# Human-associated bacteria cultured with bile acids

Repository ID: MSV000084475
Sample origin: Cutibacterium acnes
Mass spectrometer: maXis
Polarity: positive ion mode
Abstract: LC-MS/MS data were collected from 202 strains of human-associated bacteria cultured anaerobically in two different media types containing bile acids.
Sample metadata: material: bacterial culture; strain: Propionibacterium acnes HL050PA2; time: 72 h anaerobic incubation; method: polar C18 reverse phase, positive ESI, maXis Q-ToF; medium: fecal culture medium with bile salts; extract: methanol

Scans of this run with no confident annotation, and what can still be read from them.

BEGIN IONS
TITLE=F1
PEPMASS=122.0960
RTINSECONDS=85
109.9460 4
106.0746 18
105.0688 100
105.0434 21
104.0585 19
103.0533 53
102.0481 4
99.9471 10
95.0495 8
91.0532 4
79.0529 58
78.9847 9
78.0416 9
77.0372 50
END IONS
Ion formula probably C8H12N+. A better scan would help confirm this.

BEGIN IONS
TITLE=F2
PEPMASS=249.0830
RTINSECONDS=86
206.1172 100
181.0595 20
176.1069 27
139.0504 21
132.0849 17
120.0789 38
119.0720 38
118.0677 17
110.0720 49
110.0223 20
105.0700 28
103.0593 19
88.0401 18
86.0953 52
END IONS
Ion formula probably C10H14N2NaO4+. A better scan would help confirm this.

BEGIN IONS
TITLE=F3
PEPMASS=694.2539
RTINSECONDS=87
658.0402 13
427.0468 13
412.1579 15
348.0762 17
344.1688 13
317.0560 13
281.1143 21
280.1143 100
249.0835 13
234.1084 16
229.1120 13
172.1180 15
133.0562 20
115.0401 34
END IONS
Ion formula probably C29H44NO18+. A better scan would help confirm this.

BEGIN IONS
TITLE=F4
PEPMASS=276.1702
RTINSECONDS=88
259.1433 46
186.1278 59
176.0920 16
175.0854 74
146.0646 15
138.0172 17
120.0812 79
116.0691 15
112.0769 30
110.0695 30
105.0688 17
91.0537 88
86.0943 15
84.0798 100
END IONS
Ion formula probably C15H22N3O2+. A better scan would help confirm this.
Peaks: 84.0798: C5H10N+ (loss of C10H12N2O2); 91.0537: C7H7+ (loss of C8H15N3O2); 105.0688: C8H9+ (loss of C7H13N3O2); 116.0691: C5H10NO2+ (loss of C10H12N2); 175.0854: C10H11N2O+ (loss of C5H11NO); 186.1278: C13H16N+ (loss of C2H6N2O2); 259.1433: C15H19N2O2+ (loss of NH3)

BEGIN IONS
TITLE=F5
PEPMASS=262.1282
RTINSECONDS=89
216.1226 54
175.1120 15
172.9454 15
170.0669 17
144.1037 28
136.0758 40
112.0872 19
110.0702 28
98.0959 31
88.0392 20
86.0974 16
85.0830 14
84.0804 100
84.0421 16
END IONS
Ion C11H20NO6+, likely [M+H]+ of C11H19NO6; structure open.

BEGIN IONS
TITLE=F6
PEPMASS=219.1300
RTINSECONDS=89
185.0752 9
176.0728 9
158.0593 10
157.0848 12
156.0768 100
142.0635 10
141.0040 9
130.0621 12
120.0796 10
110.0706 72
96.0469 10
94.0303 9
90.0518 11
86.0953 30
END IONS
Possibly a dimer of the ion at 110.0706. Formula: undetermined. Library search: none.

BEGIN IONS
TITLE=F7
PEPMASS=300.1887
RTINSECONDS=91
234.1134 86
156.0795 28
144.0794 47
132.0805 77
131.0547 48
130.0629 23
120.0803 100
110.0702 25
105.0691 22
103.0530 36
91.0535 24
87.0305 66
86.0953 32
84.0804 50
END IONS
Low-mass fragments fit 91.0535 C7H7+, 84.0804 C5H10N+. Commonly read as 91.0535 (benzyl or tropylium), 84.0804 (lysine or pipecolate immonium), though other structures fit. Formula: undetermined. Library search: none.

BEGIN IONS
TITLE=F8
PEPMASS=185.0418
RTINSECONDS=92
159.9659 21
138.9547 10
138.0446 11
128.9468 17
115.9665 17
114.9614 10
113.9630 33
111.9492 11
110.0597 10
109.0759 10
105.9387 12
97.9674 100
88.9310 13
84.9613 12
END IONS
Ion formula probably C12H9S+. Much of the strong signal is not assigned to this ion.

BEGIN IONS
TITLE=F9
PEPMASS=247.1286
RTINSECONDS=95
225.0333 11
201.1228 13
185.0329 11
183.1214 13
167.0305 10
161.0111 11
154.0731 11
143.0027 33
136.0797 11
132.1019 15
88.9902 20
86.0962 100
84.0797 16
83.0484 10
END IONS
Ion formula probably C10H19N2O5+.
Ranked candidates for C10H18N2O5 [M+H]+: Ile-Asp, CCC(C)C(N)C(=O)NC(CC(=O)O)C(=O)O: 0.15; Leu-Asp, CC(C)CC(N)C(=O)NC(CC(=O)O)C(=O)O: 0.04; aspartylleucine, CC(C)CC(NC(=O)C(N)CC(=O)O)C(=O)O: 0.04; Asp-Ile, CCC(C)C(NC(=O)C(N)CC(=O)O)C(=O)O: 0.03; not listed: 0.74
Peaks: 83.0484: C5H7O+ (loss of C5H12N2O4); 84.0797: C5H10N+ (loss of C5H9NO5); 86.0962: C5H12N+ (loss of C5H7NO5); 132.1019: C6H14NO2+ (loss of C4H5NO3); 154.0731: C7H10N2O2+•; 201.1228: C9H17N2O3+ (loss of CH2O2)

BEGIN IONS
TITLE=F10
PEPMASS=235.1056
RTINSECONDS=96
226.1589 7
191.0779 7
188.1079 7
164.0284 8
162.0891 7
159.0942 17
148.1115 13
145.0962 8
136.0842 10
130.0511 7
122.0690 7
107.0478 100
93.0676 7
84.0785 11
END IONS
Low-mass fragments fit 148.1115 C10H14N+, 145.0962 C6H13N2O2+. Formula: undetermined. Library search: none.

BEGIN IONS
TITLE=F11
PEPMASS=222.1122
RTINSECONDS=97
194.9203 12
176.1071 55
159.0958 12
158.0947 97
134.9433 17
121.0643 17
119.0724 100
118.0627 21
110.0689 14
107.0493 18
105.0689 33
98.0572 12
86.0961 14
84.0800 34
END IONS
Ion C12H16NO3+, likely [M+H]+ of C12H15NO3; structure open.
Peaks: 84.0800: C5H10N+ (loss of C7H6O3); 86.0961: C5H12N+ (loss of C7H4O3); 105.0689: C8H9+ (loss of C4H7NO3); 107.0493: C7H7O+ (loss of C5H9NO2); 119.0724: C8H9N+•; 121.0643: C8H9O+ (loss of C4H7NO2); 158.0947: C11H12N+ (loss of CH2O2 + H2O); 176.1071: C11H14NO+ (loss of CH2O2)

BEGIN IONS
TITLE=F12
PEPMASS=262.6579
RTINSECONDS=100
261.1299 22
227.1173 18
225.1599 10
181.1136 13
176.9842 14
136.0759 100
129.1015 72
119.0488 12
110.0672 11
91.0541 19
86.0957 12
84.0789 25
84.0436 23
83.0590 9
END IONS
Formula: undetermined. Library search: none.

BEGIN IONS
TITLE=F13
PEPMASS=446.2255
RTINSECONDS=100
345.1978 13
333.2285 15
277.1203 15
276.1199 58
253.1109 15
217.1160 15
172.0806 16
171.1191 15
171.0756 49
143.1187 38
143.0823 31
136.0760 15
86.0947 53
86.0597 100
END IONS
Ion C18H32N5O8+, likely [M+H]+ of C18H31N5O8; structure open. A better scan would help confirm this.
Peaks: 86.0597: C4H8NO+; 136.0760: C8H10NO+; 171.0756: C7H11N2O3+

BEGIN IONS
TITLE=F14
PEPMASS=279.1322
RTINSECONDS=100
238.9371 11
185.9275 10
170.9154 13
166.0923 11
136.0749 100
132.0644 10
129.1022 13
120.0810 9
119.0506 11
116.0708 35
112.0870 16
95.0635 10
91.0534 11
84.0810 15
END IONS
Ion C14H19N2O4+, likely [M+H]+ of C14H18N2O4; structure open. Likely class: Carboxylic acids and derivatives. A better scan would help confirm this.
Peaks: 84.0810: C5H10N+ (loss of C9H9NO4); 91.0534: C7H7+ (loss of C7H12N2O4); 116.0708: C5H10NO2+ (loss of C9H9NO2); 120.0810: C8H10N+ (loss of C6H9NO4); 129.1022: C6H13N2O+ (loss of C8H6O3); 132.0644: C5H10NO3+ (loss of C9H9NO); 136.0749: C8H10NO+ (loss of C6H9NO3)

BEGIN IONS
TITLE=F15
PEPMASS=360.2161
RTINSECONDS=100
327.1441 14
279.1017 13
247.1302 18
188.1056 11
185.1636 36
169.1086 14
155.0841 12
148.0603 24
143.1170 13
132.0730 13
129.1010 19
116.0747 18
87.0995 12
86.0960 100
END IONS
Ion formula probably C21H30NO4+.

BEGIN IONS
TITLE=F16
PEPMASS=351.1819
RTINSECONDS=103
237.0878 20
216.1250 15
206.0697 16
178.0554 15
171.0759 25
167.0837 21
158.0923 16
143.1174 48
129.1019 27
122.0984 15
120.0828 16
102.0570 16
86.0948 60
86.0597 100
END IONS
Ion formula probably C19H28ClN2O2+. A better scan would help confirm this. Much of the strong signal is not assigned to this ion.

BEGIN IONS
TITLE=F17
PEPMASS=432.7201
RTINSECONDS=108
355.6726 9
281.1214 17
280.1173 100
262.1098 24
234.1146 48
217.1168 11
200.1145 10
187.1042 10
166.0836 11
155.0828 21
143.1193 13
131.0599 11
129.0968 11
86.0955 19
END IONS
Low-mass fragments fit 131.0599 C8H7N2+, 86.0955 C5H12N+. Commonly read as 86.0955 (leucine or isoleucine immonium), though other structures fit. Formula: undetermined. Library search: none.

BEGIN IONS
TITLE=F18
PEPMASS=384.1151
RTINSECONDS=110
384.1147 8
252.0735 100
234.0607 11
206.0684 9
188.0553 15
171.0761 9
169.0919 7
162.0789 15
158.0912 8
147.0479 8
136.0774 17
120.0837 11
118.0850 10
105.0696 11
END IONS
[M+H]+ of C14H17N5O8; probably S-N6-succinyladenosine, O=C(O)CC(Nc1ncnc2c1ncn2C1OC(CO)C(O)C1O)C(=O)O or a near isomer. Likely class: Purine nucleosides.
Ranked candidates for C14H17N5O8 [M+H]+: S-N6-succinyladenosine, O=C(O)CC(Nc1ncnc2c1ncn2C1OC(CO)C(O)C1O)C(=O)O: 0.47; not listed: 0.53
Peaks: 105.0696: C8H9+; 118.0850: C5H12NO2+; 158.0912: C6H12N3O2+; 162.0789: C9H10N2O+•; 171.0761: C7H11N2O3+; 252.0735: C11H12N2O5+•; 384.1147: C14H18N5O8+ (precursor)

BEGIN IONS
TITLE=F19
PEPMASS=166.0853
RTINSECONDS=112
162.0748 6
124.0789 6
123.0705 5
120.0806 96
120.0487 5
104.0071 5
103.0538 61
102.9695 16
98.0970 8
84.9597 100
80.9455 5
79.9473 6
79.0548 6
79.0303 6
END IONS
Ion formula probably C9H12NO2+. A better scan would help confirm this.
Peaks: 79.0548: C6H7+ (loss of C3H5NO2); 103.0538: C8H7+ (loss of CH5NO2); 120.0806: C8H10N+ (loss of CH2O2)

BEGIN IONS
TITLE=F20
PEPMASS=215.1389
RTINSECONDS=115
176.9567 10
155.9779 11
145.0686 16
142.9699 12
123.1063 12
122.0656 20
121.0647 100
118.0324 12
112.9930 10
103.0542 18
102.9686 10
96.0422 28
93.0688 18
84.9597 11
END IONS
Ion formula probably C10H19N2O3+.

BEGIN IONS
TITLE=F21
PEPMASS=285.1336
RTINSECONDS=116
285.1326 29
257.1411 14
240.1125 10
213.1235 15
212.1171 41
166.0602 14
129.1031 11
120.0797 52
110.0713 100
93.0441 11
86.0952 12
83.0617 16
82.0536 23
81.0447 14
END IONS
Ion formula probably C15H17N4O2+. Likely class: Carboxylic acids and derivatives.
Ranked candidates for C15H16N4O2 [M+H]+: CYCLO(-HIS-PHE), O=C1NC(Cc2cnc[nH]2)C(=O)NC1Cc1ccccc1: 0.40; not listed: 0.60
Peaks: 81.0447: C4H5N2+; 86.0952: C5H12N+ (loss of C10H5N3O2); 93.0441: C5H5N2+ (loss of C10H12N2O2); 110.0713: C5H8N3+ (loss of C10H9NO2); 120.0797: C8H10N+ (loss of C7H7N3O2); 166.0602: C7H8N3O2+ (loss of C8H9N); 212.1171: C13H14N3+ (loss of C2H3NO2); 240.1125: C14H14N3O+ (loss of CH3NO); 285.1326: C15H17N4O2+ (precursor)

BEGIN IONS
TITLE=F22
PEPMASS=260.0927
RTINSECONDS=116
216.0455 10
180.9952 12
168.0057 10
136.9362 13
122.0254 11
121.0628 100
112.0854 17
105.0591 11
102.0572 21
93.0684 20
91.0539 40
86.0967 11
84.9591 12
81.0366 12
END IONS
Ion formula probably C14H14NO4+. A better scan would help confirm this. Much of the strong signal is not assigned to this ion.

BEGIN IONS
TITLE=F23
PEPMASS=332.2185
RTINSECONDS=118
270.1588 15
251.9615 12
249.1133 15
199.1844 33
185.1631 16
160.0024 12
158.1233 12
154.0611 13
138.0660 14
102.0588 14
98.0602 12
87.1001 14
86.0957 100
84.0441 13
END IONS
Ion formula probably C15H30N3O5+. A better scan would help confirm this. Much of the strong signal is not assigned to this ion.

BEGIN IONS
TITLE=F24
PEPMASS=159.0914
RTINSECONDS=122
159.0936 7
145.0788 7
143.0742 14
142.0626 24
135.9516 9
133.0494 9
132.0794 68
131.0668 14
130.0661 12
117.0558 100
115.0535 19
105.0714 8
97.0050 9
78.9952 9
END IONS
Ion C10H11N2+, likely [M+H]+ of C10H10N2; structure open. A better scan would help confirm this.
Ranked candidates for C10H10N2 [M+H]+: 1,2,3,4-tetrahydropyrrolo[2,3-b]indole, c1ccc2c3c([nH]c2c1)NCC3: 0.26; 4-(1H-pyridin-4-ylidene)-1H-pyridine, C1=CC(=C2C=CNC=C2)C=CN1: 0.06; 3-(aziridin-2-yl)-1H-indole, c1ccc2c(C3CN3)c[nH]c2c1: 0.04; 1,2,3,4-tetrahydropyrrolo[3,4-b]indole, c1ccc2c3c([nH]c2c1)CNC3: 0.04; 2-(1H-indol-3-yl)ethanimine, N=CCc1c[nH]c2ccccc12: 0.03; not listed: 0.57
Peaks: 115.0535: C9H7+ (loss of CH4N2); 117.0558: C8H7N+•; 132.0794: C9H10N+ (loss of HCN)

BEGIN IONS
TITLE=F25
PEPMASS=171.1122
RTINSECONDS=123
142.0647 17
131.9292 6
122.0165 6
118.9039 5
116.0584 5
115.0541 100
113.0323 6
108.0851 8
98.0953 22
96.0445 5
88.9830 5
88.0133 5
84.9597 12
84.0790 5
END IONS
Ion formula probably C8H15N2O2+. Much of the strong signal is not assigned to this ion.

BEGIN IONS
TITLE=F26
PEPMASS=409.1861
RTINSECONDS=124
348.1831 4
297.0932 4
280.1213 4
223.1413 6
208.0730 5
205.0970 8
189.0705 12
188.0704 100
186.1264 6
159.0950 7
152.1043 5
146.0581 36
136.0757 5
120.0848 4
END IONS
Ion C22H25N4O4+, likely [M+H]+ of C22H24N4O4; structure open.
Peaks: 136.0757: C8H10NO+; 146.0581: C7H6N4+•; 186.1264: C13H16N+; 188.0704: C11H10NO2+; 205.0970: C11H13N2O2+

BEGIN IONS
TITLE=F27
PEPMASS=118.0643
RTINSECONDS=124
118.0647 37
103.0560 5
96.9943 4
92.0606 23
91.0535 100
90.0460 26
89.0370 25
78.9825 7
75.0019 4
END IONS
Mass differences fit HCN to 91.0535. Low-mass fragments fit 91.0535 C7H7+. Commonly read as 91.0535 (benzyl or tropylium), though other structures fit. Formula: undetermined. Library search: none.

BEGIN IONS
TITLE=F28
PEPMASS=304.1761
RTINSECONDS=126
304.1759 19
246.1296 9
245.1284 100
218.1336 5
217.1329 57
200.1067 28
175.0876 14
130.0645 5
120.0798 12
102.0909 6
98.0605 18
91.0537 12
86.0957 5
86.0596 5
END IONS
Ion formula C15H22N5O2+; adduct and structure open. Likely class: Carboxylic acids and derivatives.
Peaks: 86.0596: C4H8NO+; 86.0957: C5H12N+; 91.0537: C7H7+; 98.0605: C5H8NO+; 102.0909: C5H12NO+; 120.0798: C8H10N+ (loss of C7H12N4O2); 130.0645: C9H8N+ (loss of C6H14N4O2); 200.1067: C13H14NO+ (loss of C2H8N4O); 217.1329: C13H17N2O+ (loss of C2H5N3O); 304.1759: C15H22N5O2+ (precursor)

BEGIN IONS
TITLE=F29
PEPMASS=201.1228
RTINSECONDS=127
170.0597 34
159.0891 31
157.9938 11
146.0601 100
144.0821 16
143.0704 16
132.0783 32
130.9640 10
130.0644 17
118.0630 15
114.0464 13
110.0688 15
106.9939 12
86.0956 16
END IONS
Ion formula probably C9H17N2O3+. A better scan would help confirm this. Much of the strong signal is not assigned to this ion.
